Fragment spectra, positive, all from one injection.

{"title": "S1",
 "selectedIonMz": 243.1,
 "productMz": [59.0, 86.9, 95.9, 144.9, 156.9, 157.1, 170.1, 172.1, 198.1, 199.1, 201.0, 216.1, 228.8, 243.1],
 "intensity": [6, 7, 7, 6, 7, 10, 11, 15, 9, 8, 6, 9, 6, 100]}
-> Tentatively lumichrome, Cc1cc2nc3[nH]c(=O)[nH]c(=O)c3nc2cc1C (C12H10N4O2, [M+H]+). It comes off at 8.7 min.

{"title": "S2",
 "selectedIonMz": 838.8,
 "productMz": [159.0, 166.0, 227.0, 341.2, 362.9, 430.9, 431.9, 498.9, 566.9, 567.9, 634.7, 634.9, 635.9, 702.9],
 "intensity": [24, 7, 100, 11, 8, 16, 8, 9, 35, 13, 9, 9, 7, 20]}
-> Probably not a sample metabolite as such: salt cluster ion, C12H8O20F6Na11+. This scan alone may not settle the call. It comes off at 19.9 min.

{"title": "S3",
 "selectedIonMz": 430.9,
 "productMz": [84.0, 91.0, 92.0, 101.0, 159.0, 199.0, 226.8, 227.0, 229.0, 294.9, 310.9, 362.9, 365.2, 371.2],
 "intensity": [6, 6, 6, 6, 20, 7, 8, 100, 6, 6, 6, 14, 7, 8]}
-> Reads as inorganic or metal-containing ion. It comes off at 19.9 min.

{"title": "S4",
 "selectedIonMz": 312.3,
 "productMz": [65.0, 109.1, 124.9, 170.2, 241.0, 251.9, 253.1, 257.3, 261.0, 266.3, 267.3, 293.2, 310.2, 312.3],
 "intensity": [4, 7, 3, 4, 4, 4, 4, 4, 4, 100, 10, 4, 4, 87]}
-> Ion formula probably C19H38NO2+. It comes off at 13.2 min.

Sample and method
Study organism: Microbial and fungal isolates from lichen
Acquired on: maXis
Material: agar culture extract
Data set: Lichen isolates
Repository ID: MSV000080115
